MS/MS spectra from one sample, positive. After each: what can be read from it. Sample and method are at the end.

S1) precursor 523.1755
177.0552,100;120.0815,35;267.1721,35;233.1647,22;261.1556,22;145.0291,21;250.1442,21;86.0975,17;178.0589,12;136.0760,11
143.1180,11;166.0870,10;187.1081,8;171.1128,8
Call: Low-mass fragments fit 120.0815 C8H10N+, 86.0975 C5H12N+. Ranked ion formulas (unconfirmed): C24H31N2O9S+ 0.08. Retention time: 3.7 min.

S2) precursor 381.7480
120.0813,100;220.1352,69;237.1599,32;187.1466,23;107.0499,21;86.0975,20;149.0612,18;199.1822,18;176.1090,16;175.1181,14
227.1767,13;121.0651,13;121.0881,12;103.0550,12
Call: Low-mass fragments fit 120.0813 C8H10N+, 107.0499 C7H7O+, 103.0550 C8H7+, 86.0975 C5H12N+. Retention time: 3.9 min.

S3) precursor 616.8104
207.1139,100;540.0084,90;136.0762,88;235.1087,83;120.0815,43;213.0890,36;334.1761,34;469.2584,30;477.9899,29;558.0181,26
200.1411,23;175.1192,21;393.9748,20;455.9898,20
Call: Low-mass fragments fit 120.0815 C8H10N+. Retention time: 4.3 min.

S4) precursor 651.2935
367.1178,100 (C21H19O6+);335.0921,86 (C20H15O5+);201.0553,60 (C12H9O3+);213.0562,38 (C13H9O3+);368.1232,28;167.0708,26 (C9H11O3+);303.0639,22 (C14H11N2O6+);355.1201,21 (C20H19O6+);336.0955,17;472.2781,16
177.0537,15;86.0974,11 (C5H12N+);120.0812,10 (C8H10N+);231.0676,10
Call: Tentative composition C35H43N2O10+. Estimated probability 0.76. Retention time: 4.5 min.

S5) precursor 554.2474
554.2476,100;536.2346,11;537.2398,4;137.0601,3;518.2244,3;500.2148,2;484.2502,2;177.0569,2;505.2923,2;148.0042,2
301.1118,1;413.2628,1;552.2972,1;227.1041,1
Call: Losses from the precursor: 3 H2O to 500.2148. Retention time: 4.6 min.

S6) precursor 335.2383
209.1331,100 (C16H17+ loss of C8H14O);227.1418,36;183.1189,25;317.2278,24 (C24H29+ loss of H2O);210.1374,23;213.1279,23 (C15H17O+ loss of C9H14);155.0856,16 (C12H11+ loss of C12H20O);199.1498,15 (C15H19+ loss of C9H12O);157.1007,14;235.1483,13 (C18H19+ loss of C6H12O)
291.2113,12 (C22H27+ loss of C2H4O);145.1015,12 (C11H13+ loss of C13H18O);159.1174,10 (C12H15+ loss of C12H16O);195.1172,9 (C15H15+ loss of C9H16O)
Call: Tentative composition C24H31O+. Estimated probability 0.85. Retention time: 5.0 min.

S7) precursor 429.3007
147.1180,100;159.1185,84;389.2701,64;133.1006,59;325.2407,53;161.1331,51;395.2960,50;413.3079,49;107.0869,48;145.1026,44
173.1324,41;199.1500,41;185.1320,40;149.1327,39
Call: Composition C27H41O4+; not identified further. A better scan would help confirm this. Retention time: 5.3 min.

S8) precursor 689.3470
462.2682,100;337.2535,45;463.2704,32;192.0666,20 (C10H10NO3+);319.2433,13;338.2560,13;126.0225,12 (C2H8NO3S+);227.1444,10 (C16H19O+);464.2694,9 (C22H42NO7S+);146.0606,9 (C9H8NO+)
174.0561,7 (C10H8NO2+);209.1324,6;208.0654,5 (C7H14NO4S+);320.2475,5
Call: Tentative composition C36H53N2O9S+. Estimated probability 0.53. Retention time: 5.3 min.
Candidates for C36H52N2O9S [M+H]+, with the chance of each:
- CC(CCC(=O)NCCS(=O)(=O)O)C1CCC2C3C(O)CC4CC(OC(=O)CC5C(=O)Nc6ccccc65)CCC4(C)C3CC(O)C12C (in silico) (0.16)
- something else (0.84)

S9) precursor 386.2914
386.2899,100 (precursor);95.0855,87 (C7H11+);109.1021,58 (C8H13+);165.1641,32 (C12H21+);183.1755,28 (C12H23O+);123.1180,24 (C9H15+);229.1097,23;81.0709,22 (C6H9+);231.1254,20;144.1020,14 (C7H14NO2+)
110.1031,11;145.1009,10 (C11H13+);149.1329,9 (C11H17+);327.2119,9
Call: C21H40NO5+; most likely C21H39NO5 as [M+H]+. No structure assigned. Estimated probability 0.78. Retention time: 5.5 min.

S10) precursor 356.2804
85.0293,100 (C4H5O2+);356.2788,42 (precursor);297.2042,18;147.1173,17 (C11H15+);135.1172,13 (C10H15+);161.1331,11 (C12H17+ loss of C8H21NO4);121.0998,11;133.1010,11 (C10H13+);173.1333,11 (C13H17+ loss of C7H21NO4);144.1017,10 (C7H14NO2+)
107.0861,10 (C8H11+);159.1158,9;105.0728,9;215.1790,9
Call: Tentative composition C20H38NO4+. A better scan would help confirm this. Estimated probability 0.78. Retention time: 5.6 min.

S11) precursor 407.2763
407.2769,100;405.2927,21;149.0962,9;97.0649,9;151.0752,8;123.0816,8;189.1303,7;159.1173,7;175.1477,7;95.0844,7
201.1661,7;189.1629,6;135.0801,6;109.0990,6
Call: Low-mass fragments fit 159.1173 C12H15+, 123.0816 C8H11O+. Retention time: 7.3 min.

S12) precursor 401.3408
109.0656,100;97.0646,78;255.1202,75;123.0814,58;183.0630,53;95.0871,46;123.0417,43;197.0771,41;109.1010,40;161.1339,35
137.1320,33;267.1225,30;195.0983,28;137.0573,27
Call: Tentative composition C27H45O2+. Much of the strong signal is not assigned to this ion. Retention time: 8.2 min.

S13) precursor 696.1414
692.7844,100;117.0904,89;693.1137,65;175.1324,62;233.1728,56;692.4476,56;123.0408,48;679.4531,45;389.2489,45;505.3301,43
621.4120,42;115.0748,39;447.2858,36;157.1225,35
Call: No confident match or formula. Retention time: 9.8 min.

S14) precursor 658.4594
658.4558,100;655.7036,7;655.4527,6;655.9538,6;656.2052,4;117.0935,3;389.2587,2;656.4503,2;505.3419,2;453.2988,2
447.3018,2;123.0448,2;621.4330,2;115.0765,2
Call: Low-mass fragments fit 123.0448 C7H7O2+, 115.0765 C6H11O2+. Retention time: 10.1 min.

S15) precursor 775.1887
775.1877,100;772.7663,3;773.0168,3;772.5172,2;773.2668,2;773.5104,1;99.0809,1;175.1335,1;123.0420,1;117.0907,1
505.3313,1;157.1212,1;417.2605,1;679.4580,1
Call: Low-mass fragments fit 99.0809 C6H11O+. Retention time: 10.5 min.

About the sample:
Organism: Mus musculus
Instrument: maXis
Preparation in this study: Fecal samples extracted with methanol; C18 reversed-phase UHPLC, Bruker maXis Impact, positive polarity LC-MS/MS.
Run details: material: feces; extract: methanol; method: C18 RP-UHPLC, positive mode, maXis Impact
Study: SEED Mouse Fecal
